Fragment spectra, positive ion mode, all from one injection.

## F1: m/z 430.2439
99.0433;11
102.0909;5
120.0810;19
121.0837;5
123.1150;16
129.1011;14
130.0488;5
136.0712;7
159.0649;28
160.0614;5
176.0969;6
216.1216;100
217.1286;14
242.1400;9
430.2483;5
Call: [M+H]+ of C21H35NO8, probably COC(=O)CCC(=O)OCCN1C(C)(C)CC(OC(=O)CCC(=O)OC)CC1(C)C. Estimated probability 0.75. Elutes at 3.4 min.
Possible structures for C21H35NO8 [M+H]+ (probability): COC(=O)CCC(=O)OCCN1C(C)(C)CC(OC(=O)CCC(=O)OC)CC1(C)C 75%; other 25%
Annotated peaks: m/z 99.0433 C5H7O2+; m/z 102.0909 C5H12NO+; m/z 120.0810 C8H10N+; m/z 130.0488 C5H8NO3+; m/z 159.0649 C7H11O4+ from *CCOC(=O)CCC(=O)OC; m/z 216.1216 C10H18NO4+

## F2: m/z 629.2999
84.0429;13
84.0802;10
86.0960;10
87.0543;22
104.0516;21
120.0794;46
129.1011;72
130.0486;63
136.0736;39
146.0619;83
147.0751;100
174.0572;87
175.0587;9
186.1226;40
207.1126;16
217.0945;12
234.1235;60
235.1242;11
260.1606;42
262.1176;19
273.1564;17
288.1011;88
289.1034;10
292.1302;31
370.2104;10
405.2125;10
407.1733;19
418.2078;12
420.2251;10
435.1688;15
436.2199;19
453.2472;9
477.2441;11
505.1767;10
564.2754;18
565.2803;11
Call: Neutral losses: CH2O2 + H2O to 565.2803. By mass alone: 147.0751 C5H11N2O3+, 130.0486 C5H8NO3+, 120.0794 C8H10N+, 87.0543 C3H7N2O+, 86.0960 C5H12N+, 84.0802 C5H10N+. Possible markers: 120.0794 (phenylalanine immonium). Elutes at 3.6 min.

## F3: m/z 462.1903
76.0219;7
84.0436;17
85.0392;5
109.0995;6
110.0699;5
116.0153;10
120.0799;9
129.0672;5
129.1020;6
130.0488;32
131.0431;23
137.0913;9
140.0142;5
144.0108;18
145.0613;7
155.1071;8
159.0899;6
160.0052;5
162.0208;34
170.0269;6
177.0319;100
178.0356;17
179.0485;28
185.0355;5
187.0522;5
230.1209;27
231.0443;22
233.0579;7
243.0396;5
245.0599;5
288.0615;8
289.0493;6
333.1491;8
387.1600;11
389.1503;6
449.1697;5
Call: C19H32N3O8S+; most likely C19H31N3O8S as [M+H]+. No structure assigned. Class: Carboxylic acids and derivatives. Estimated probability 0.84. Elutes at 3.6 min.
Annotated peaks: m/z 76.0219 C2H6NS+; m/z 84.0436 C4H6NO+; m/z 85.0392 C3H5N2O+; m/z 110.0699 C5H8N3+; m/z 116.0153 C4H6NOS+; m/z 120.0799 C8H10N+; m/z 129.1020 C6H13N2O+; m/z 130.0488 C5H8NO3+; m/z 137.0913 C4H13N2O3+; m/z 144.0108 C5H6NO2S+; m/z 159.0899 C10H11N2+; m/z 160.0052 C5H6NO3S+; m/z 162.0208 C5H8NO3S+; m/z 170.0269 C7H8NO2S+; m/z 179.0485 C13H7O+; m/z 230.1209 C11H20NO2S+; m/z 231.0443 C11H9N3OS+•; m/z 387.1600 C16H25N3O8+•

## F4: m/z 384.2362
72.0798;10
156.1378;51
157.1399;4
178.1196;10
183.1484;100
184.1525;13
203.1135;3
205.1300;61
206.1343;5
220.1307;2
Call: By mass alone: 156.1378 C9H18NO+, 72.0798 C4H10N+. Elutes at 3.7 min.

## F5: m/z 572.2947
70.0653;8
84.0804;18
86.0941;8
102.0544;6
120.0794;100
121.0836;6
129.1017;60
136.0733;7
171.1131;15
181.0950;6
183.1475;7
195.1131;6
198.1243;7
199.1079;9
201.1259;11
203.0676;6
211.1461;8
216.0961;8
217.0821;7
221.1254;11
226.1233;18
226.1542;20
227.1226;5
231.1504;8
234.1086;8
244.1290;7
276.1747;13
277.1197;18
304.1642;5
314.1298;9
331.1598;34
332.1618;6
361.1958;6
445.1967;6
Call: By mass alone: 129.1017 C6H13N2O+, 120.0794 C8H10N+, 102.0544 C4H8NO2+, 84.0804 C5H10N+, 70.0653 C4H8N+. Possible markers: 120.0794 (phenylalanine immonium), 84.0804 (lysine or pipecolate immonium). Elutes at 3.7 min.

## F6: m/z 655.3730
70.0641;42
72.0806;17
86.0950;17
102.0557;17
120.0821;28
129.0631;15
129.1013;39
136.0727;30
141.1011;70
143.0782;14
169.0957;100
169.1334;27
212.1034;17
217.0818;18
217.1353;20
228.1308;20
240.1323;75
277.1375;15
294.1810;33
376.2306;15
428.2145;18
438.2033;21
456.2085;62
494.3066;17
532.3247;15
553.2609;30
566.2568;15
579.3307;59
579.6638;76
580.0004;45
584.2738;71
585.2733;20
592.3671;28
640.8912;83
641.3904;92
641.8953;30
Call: By mass alone: 169.1334 C9H17N2O+, 86.0950 C5H12N+, 72.0806 C4H10N+, 70.0641 C4H8N+. Possible markers: 86.0950 (leucine or isoleucine immonium), 70.0641 (proline immonium). Elutes at 3.8 min.

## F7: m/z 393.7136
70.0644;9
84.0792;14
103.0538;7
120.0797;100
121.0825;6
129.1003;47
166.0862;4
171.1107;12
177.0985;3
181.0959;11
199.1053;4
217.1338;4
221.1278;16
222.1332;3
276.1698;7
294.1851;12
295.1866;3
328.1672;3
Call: By mass alone: 120.0797 C8H10N+, 103.0538 C8H7+, 70.0644 C4H8N+. Possible markers: 120.0797 (phenylalanine immonium). Elutes at 3.8 min.

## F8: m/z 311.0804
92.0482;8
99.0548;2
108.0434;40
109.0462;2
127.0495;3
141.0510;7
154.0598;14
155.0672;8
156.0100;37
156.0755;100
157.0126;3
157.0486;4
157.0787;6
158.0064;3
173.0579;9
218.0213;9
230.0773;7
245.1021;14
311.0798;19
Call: [M+H]+ of C12H14N4O4S, probably Sulfadimethoxine, COc1cc(NS(=O)(=O)c2ccc(N)cc2)nc(OC)n1. Class: Benzene and substituted derivatives. Estimated probability 0.79. Elutes at 3.9 min.
Possible structures for C12H14N4O4S [M+H]+ (probability): Sulfadimethoxine, COc1cc(NS(=O)(=O)c2ccc(N)cc2)nc(OC)n1 79%; sulphamoprine, COc1cc(OC)nc(NS(=O)(=O)c2ccc(N)cc2)n1 9%; Sulfadoxine, COc1ncnc(NS(=O)(=O)c2ccc(N)cc2)c1OC 5%; other 7%
Annotated peaks: m/z 92.0482 C6H6N+ from *c1ccc(N)cc1; m/z 108.0434 C6H6NO+; m/z 154.0598 C6H8N3O2+ from *Nc1cc(OC)nc(OC)n1; m/z 156.0100 C6H6NO2S+ from *S(=O)(=O)c1ccc(N)cc1; m/z 156.0755 C6H10N3O2+ from *Nc1cc(OC)nc(OC)n1; m/z 218.0213 C6H8N3O4S+ from *S(=O)(=O)Nc1cc(OC)nc(OC)n1; m/z 245.1021 C12H13N4O2+; m/z 311.0798 precursor

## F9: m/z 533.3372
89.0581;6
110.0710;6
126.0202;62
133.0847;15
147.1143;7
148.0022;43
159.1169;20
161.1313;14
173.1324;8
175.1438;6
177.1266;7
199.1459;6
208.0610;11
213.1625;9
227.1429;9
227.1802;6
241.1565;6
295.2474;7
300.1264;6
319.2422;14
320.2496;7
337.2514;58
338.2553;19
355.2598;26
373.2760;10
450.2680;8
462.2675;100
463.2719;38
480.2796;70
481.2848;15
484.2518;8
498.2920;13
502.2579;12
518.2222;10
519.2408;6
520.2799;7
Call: By mass alone: 173.1324 C13H17+, 161.1313 C12H17+. Elutes at 4.0 min.

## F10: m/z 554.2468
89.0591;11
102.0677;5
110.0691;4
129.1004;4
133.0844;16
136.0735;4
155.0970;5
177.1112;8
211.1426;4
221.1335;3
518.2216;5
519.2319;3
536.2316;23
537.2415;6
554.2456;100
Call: Neutral losses: H2O to 536.2316, 2 H2O to 518.2216. By mass alone: 89.0591 C4H9O2+. Possible markers: 89.0591 (polyethylene glycol unit). Elutes at 4.0 min.

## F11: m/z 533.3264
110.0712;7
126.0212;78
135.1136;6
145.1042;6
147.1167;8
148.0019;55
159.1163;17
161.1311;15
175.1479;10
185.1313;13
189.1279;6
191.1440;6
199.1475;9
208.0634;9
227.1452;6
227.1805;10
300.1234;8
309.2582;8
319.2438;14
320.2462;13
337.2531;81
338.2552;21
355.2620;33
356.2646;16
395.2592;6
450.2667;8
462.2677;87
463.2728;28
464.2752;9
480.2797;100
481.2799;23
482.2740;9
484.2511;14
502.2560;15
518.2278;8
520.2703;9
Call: The ion is C26H49N2O7S+. Class: Steroids and steroid derivatives. Estimated probability 1.00. Elutes at 4.0 min.
Annotated peaks: m/z 126.0212 C2H8NO3S+; m/z 145.1042 C8H17S+; m/z 147.1167 C11H15+; m/z 159.1163 C12H15+; m/z 161.1311 C12H17+; m/z 175.1479 C13H19+; m/z 185.1313 C14H17+; m/z 199.1475 C15H19+; m/z 208.0634 C7H14NO4S+; m/z 227.1452 C13H23OS+; m/z 227.1805 C14H27S+; m/z 300.1234 C14H22NO4S+; m/z 309.2582 C20H37S+; m/z 319.2438 C21H35S+; m/z 337.2531 C21H37OS+; m/z 355.2620 C24H35O2+; m/z 395.2592 C23H39O3S+; m/z 450.2667 C25H40NO4S+

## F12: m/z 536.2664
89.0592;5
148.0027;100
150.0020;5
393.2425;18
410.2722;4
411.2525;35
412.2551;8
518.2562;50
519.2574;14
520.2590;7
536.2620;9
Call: Tentatively CC(CCC(=O)NCCS(=O)(=O)O)C1CCC2C3C(O)CC4CC(O)CCC4(C)C3CC(=O)C12C or a related isomer (C26H43NO7S, [M+Na]+). Class: Steroids and steroid derivatives. Estimated probability 0.64. Elutes at 4.2 min.
Annotated peaks: m/z 150.0020 C3H4NO6+; m/z 410.2722 C23H40NO3S+; m/z 536.2620 precursor

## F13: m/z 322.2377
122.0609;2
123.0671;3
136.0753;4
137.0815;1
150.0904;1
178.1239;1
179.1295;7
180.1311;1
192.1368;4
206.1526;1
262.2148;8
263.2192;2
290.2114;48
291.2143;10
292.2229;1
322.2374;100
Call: The ion is C19H32NO3+. A better scan would help confirm this. Elutes at 4.8 min.

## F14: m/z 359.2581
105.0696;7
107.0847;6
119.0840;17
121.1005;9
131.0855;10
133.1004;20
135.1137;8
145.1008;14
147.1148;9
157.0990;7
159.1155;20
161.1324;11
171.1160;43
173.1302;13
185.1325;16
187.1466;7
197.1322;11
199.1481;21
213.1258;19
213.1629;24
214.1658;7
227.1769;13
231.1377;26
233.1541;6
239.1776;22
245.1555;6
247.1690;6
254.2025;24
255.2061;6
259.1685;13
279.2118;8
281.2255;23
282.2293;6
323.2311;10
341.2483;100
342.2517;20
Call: The ion is C23H35O3+. Class: Steroids and steroid derivatives. A better scan would help confirm this. Estimated probability 0.98. Elutes at 4.9 min.
Possible structures for C23H38O5 [M+H-2H2O]+ (probability): Norcholic acid, CC(CC(=O)O)C1CCC2C3C(O)CC4CC(O)CCC4(C)C3CC(O)C12C 30%; other 70%
Annotated peaks: m/z 105.0696 C8H9+; m/z 107.0847 C8H11+; m/z 119.0840 C9H11+; m/z 121.1005 C9H13+; m/z 131.0855 C10H11+; m/z 133.1004 C10H13+; m/z 145.1008 C11H13+; m/z 159.1155 C12H15+; m/z 161.1324 C12H17+; m/z 171.1160 C13H15+; m/z 187.1466 C14H19+; m/z 197.1322 C15H17+; m/z 199.1481 C15H19+; m/z 213.1258 C15H17O+; m/z 213.1629 C16H21+; m/z 227.1769 C17H23+; m/z 231.1377 C15H19O2+; m/z 239.1776 C18H23+; m/z 247.1690 C16H23O2+; m/z 254.2025 C19H26+•; m/z 259.1685 C17H23O2+; m/z 281.2255 C21H29+

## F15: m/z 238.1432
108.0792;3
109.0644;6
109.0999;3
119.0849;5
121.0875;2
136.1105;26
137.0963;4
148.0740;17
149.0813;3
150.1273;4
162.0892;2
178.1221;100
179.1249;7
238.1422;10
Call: C13H20NO3+; most likely C13H19NO3 as [M+H]+. No structure assigned. Estimated probability 0.86. Elutes at 4.9 min.
Annotated peaks: m/z 109.0644 C7H9O+; m/z 119.0849 C9H11+; m/z 136.1105 C9H14N+; m/z 148.0740 C9H10NO+; m/z 150.1273 C10H16N+; m/z 178.1221 C11H16NO+; m/z 238.1422 precursor

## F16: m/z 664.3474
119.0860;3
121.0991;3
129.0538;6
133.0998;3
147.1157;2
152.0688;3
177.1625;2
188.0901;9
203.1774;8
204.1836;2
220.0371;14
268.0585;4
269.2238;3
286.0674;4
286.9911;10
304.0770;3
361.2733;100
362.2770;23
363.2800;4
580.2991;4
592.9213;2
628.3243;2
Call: C31H55NO12P+; most likely C31H54NO12P as [M+H]+. No structure assigned. Estimated probability 0.87. Elutes at 6.0 min.
Possible structures for C31H54NO12P [M+H]+ (probability): CCCCCC=CCC=CCC=CCC=CCCCC(=O)OC(CO)COP(=O)(O)OCCNCC1(O)OCC(O)C(O)C1O (in silico) 15%; CCCCCC=CCC=CCC=CCC=CCCCC(=O)OCC(O)COP(=O)(O)OCCNCC1(O)OCC(O)C(O)C1O (in silico) 6%; other 79%
Annotated peaks: m/z 129.0538 C6H9O3+; m/z 188.0901 C8H14NO4+; m/z 203.1774 C15H23+; m/z 268.0585 C15H10NO4+; m/z 361.2733 C23H37O3+

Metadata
Organism or sample type: Mus musculus
MS platform: impact
Preparation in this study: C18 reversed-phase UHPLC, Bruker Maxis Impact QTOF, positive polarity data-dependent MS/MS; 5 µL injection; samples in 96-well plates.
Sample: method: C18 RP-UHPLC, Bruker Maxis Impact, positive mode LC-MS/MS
Tags: GNPS, Metabolomics, mus musculus
MassIVE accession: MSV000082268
